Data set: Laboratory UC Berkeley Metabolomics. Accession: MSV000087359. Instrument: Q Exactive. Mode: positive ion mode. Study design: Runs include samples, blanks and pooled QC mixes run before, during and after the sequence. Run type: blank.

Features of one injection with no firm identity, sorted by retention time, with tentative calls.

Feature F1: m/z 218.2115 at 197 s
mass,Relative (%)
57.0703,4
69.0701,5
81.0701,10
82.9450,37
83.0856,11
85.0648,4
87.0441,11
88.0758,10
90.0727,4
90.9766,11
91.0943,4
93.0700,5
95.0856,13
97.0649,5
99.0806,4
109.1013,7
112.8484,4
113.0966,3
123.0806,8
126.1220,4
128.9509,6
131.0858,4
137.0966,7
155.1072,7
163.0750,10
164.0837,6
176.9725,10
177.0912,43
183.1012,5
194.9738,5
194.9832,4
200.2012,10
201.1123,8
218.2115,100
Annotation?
Ion formula probably C12H28NO2+. The call may need more than this one scan.

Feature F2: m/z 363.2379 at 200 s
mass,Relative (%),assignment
57.0340,9,C3H5O+
67.0546,10,C5H7+
69.0702,9,C5H9+
71.0495,11,C4H7O+
79.0544,7,C6H7+
81.0701,18,C6H9+
90.9767,78,
93.0700,11,C7H9+
95.0490,19,C6H7O+
95.0857,13,C7H11+
97.0650,18,C6H9O+
97.1013,11,C7H13+
99.0805,16,C6H11O+
107.0857,11,C8H11+
109.0650,60,C7H9O+
121.1012,10,C9H13+
123.0807,46,C8H11O+
124.0841,8,
125.0963,11,C8H13O+
127.0756,9,C7H11O2+
133.1014,7,C10H13+
135.1171,9,C10H15+
145.1015,11,C11H13+
147.0804,8,C10H11O+
149.0963,13,C10H13O+
158.9642,28,
159.1171,9,C12H15+
177.1277,8,C12H17O+
219.1382,7,
223.1327,11,
226.9512,8,
237.1487,15,
255.1745,8,
273.1853,26,C18H25O2+
291.1954,100,C18H27O3+
292.1991,28,
What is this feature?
C18H35O7+; most likely C18H34O7 as [M+H]+. No structure assigned.

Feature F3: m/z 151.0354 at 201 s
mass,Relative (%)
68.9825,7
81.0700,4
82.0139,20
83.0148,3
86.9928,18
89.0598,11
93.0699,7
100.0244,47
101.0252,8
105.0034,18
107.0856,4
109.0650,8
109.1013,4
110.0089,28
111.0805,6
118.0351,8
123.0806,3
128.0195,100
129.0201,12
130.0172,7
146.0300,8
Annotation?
Reads as magnesium adduct ion (MgC5H7N2O2+).

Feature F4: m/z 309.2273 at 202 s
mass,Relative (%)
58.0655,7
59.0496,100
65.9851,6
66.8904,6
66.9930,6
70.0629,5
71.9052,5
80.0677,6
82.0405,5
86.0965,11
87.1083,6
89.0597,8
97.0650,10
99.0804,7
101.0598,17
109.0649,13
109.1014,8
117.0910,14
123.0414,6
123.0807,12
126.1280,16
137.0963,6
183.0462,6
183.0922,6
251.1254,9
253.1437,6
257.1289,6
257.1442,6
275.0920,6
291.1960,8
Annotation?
Fragments with one fitting formula: 126.1280 C8H16N+, 117.0910 C6H13O2+, 109.1014 C8H13+, 109.0649 C7H9O+, 101.0598 C5H9O2+, 99.0804 C6H11O+, 97.0650 C6H9O+, 89.0597 C4H9O2+, 86.0965 C5H12N+, 82.0405 C3H4N3+, 59.0496 C3H7O+, 58.0655 C3H8N+.

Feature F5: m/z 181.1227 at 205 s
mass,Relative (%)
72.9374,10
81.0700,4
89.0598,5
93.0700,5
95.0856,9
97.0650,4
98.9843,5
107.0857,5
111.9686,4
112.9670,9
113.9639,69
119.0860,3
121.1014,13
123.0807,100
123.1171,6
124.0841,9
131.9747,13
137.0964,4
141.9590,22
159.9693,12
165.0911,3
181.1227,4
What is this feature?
Ion formula probably C11H17O2+. The call may need more than this one scan. Much of the strong signal is not assigned to this ion.

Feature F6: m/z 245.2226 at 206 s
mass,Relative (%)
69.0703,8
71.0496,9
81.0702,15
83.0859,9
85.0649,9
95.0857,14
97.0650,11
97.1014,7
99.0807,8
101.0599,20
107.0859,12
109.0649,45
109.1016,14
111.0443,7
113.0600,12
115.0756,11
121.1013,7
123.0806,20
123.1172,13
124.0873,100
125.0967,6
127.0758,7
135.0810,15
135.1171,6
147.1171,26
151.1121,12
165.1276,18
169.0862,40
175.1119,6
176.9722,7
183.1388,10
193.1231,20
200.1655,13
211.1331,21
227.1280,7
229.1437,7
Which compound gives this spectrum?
Neutral losses: C2H7N to 200.1655. Fragments with one fitting formula: 123.1172 C9H15+, 115.0756 C6H11O2+, 109.1016 C8H13+, 101.0599 C5H9O2+, 99.0807 C6H11O+, 97.1014 C7H13+, 95.0857 C7H11+, 85.0649 C5H9O+, 83.0859 C6H11+, 81.0702 C6H9+, 71.0496 C4H7O+, 69.0703 C5H9+.

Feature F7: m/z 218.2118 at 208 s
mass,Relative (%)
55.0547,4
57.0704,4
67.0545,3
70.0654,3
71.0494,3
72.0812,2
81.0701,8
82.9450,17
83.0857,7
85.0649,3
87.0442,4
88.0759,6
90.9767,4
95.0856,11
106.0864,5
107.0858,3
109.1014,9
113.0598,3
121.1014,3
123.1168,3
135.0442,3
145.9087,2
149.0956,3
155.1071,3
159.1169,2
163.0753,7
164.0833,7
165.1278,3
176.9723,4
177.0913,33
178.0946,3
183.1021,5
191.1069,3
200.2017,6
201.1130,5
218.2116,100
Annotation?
Ion formula probably C12H28NO2+. The call may need more than this one scan.

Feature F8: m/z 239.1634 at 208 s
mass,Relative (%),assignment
59.0496,8,C3H7O+
71.0494,5,C4H7O+
73.0287,14,C3H5O2+
81.0701,10,C6H9+
83.0856,5,C6H11+
85.0649,5,C5H9O+
89.0598,42,
95.0856,7,C7H11+
97.0649,9,C6H9O+
99.0442,7,C5H7O2+
101.0599,14,C5H9O2+
105.0337,16,C7H5O+
109.0650,6,C7H9O+
113.0597,7,C6H9O2+
119.0857,9,C9H11+
121.1015,30,C9H13+
123.0807,100,C8H11O+
123.1169,6,C9H15+
124.0842,10,
125.0964,6,C8H13O+
133.0864,17,
135.1172,8,C10H15+
137.0965,10,C9H13O+
139.1121,6,C9H15O+
145.1015,6,C11H13+
159.1171,5,C12H15+
163.0753,17,
163.1116,17,C11H15O+
181.1223,8,C11H17O2+
193.1222,4,C12H17O2+
195.1233,6,
203.1428,5,C14H19O+
221.1171,7,
221.1530,6,C14H21O2+
222.1464,19,
239.1620,29,precursor
Annotation?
C14H23O3+; most likely C14H22O3 as [M+H]+. No structure assigned.

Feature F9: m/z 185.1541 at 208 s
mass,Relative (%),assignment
55.0547,13,C4H7+
57.0340,15,C3H5O+
67.0545,19,C5H7+
69.0702,22,C5H9+
71.0494,20,C4H7O+
75.9357,13,
81.0701,63,C6H9+
83.0857,19,C6H11+
84.9598,100,
85.0649,34,C5H9O+
93.0699,19,C7H9+
95.0855,17,C7H11+
97.0649,17,C6H9O+
99.0805,11,C6H11O+
107.0856,33,C8H11+
109.0649,78,
109.1013,33,C8H13+
114.9565,26,
115.9543,14,
116.9518,12,
116.9721,14,
117.9798,26,
121.1014,29,C9H13+
123.0807,26,C8H11O+
123.1171,76,C9H15+
125.0966,21,C8H13O+
127.0757,12,C7H11O2+
132.9573,13,
139.1121,14,C9H15O+
143.9970,19,
149.1328,21,C11H17+
162.0074,15,
167.1069,13,
167.1432,14,C11H19O+
169.0862,13,
178.0944,19,
Identity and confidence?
C11H21O2+; most likely C11H20O2 as [M+H]+. No structure assigned.
Structure candidates for C11H20O2 [M+H]+, most likely first: undecane-2,9-dione, CCC(=O)CCCCCCC(C)=O: 10% | CCC(=O)C1(C)CC(O)CC1(C)C: 4% | other: 86%

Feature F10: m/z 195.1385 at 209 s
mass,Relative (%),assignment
67.0546,11,C5H7+
69.0702,11,C5H9+
71.0495,13,C4H7O+
73.0287,14,C3H5O2+
81.0700,22,C6H9+
83.0856,12,C6H11+
85.0648,10,C5H9O+
89.0598,100,
93.0699,20,C7H9+
95.0492,10,C6H7O+
95.0856,50,C7H11+
97.0648,15,C6H9O+
107.0857,27,C8H11+
109.0650,10,C7H9O+
109.1014,27,C8H13+
111.0807,20,C7H11O+
113.0598,11,C6H9O2+
113.9638,17,
119.0859,16,C9H11+
121.1015,33,C9H13+
123.0807,39,C8H11O+
131.9513,18,
133.0863,18,
133.1016,10,C10H13+
135.0808,11,C9H11O+
135.1170,14,C10H15+
137.0965,76,C9H13O+
139.0756,20,C8H11O2+
149.1326,13,C11H17+
149.9617,23,
151.1119,9,C10H15O+
161.1322,9,
172.9775,18,
177.1278,14,C12H17O+
177.1641,15,
195.1384,17,precursor
Annotation?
C12H19O2+; most likely C12H18O2 as [M+H]+. No structure assigned.

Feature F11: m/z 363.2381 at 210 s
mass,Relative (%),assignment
57.0340,7,C3H5O+
67.0546,7,C5H7+
71.0495,13,C4H7O+
81.0701,17,C6H9+
83.0857,6,C6H11+
85.0650,6,C5H9O+
87.0441,13,C4H7O2+
89.0598,8,C4H9O2+
90.9767,30,
91.0543,6,C7H7+
93.0699,12,C7H9+
95.0492,15,C6H7O+
95.0856,10,C7H11+
97.0650,8,C6H9O+
99.0805,12,C6H11O+
107.0493,5,C7H7O+
107.0857,9,C8H11+
109.0650,51,C7H9O+
113.0600,5,C6H9O2+
121.0650,7,C8H9O+
121.1015,11,C9H13+
123.0807,40,C8H11O+
125.0964,12,C8H13O+
127.0755,12,C7H11O2+
131.0858,6,C10H11+
133.1015,6,C10H13+
139.1118,7,C9H15O+
145.1015,8,C11H13+
149.0963,13,C10H13O+
158.9640,13,
221.1537,6,
237.1487,14,
255.1743,6,
273.1849,21,C18H25O2+
291.1955,100,C18H27O3+
292.1988,18,
What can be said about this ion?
C18H35O7+; most likely C18H34O7 as [M+H]+. No structure assigned.

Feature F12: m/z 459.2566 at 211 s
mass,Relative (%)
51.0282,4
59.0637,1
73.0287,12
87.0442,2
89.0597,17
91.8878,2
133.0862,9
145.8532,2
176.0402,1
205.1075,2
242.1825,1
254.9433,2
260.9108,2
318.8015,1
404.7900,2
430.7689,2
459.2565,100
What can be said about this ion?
Fragments with one fitting formula: 133.0862 C6H13O3+, 89.0597 C4H9O2+, 87.0442 C4H7O2+, 73.0287 C3H5O2+. Formula candidates: C21H40NaO9+ (48% of fragment height).

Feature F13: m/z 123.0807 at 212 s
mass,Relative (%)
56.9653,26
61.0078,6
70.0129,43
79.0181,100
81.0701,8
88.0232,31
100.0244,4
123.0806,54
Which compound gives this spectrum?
C8H11O+; most likely C8H10O as [M+H]+. No structure assigned.

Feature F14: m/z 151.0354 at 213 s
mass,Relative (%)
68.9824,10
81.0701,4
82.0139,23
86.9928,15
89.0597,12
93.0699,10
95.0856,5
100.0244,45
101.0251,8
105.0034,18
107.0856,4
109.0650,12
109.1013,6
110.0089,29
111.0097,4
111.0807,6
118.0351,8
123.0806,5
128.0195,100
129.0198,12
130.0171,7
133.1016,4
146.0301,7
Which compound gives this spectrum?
Reads as magnesium adduct ion (MgC5H7N2O2+).

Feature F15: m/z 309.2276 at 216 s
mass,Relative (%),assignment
57.0340,7,C3H5O+
59.0496,100,C3H7O+
81.0701,4,C6H9+
86.0966,5,
89.0597,7,C4H9O2+
97.0649,7,C6H9O+
99.0441,5,C5H7O2+
99.0805,6,C6H11O+
101.0599,13,C5H9O2+
109.0649,17,C7H9O+
109.1017,3,
111.0442,3,
117.0913,11,C6H13O2+
123.0419,8,
123.0808,8,C8H11O+
126.1281,6,
133.0862,4,
151.0968,5,C6H15O4+
163.1121,3,
181.0839,3,
237.1096,4,
251.1258,7,
291.1960,8,
Identity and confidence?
C15H33O6+; most likely C15H32O6 as [M+H]+. No structure assigned.
Structure candidates for C15H32O6 [M+H]+, most likely first: PPG (5), CC(O)COC(C)COC(C)COC(C)COC(C)CO: 15% | other: 85%

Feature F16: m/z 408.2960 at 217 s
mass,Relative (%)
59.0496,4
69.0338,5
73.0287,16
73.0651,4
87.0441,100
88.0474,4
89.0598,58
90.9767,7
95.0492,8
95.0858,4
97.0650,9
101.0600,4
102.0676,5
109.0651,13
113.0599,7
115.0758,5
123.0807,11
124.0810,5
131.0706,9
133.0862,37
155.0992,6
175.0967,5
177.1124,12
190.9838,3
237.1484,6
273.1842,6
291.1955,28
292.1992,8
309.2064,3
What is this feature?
Formula candidates: C20H42NO7+ (83% of fragment height). If right, neutral C20H38O7, [M+NH4]+. Assuming C20H42NO7+: fragments: 291.1955 C18H27O3+, 177.1124 C8H17O4+, 175.0967 C8H15O4+, 133.0862 C6H13O3+, 131.0706 C6H11O3+, 123.0807 C8H11O+, 115.0758 C6H11O2+, 113.0599 C6H9O2+, 109.0651 C7H9O+, 97.0650 C6H9O+, 95.0492 C6H7O+, 89.0598 C4H9O2+, 87.0441 C4H7O2+, 73.0651 C4H9O+, 73.0287 C3H5O2+, 69.0338 C4H5O+, 59.0496 C3H7O+.
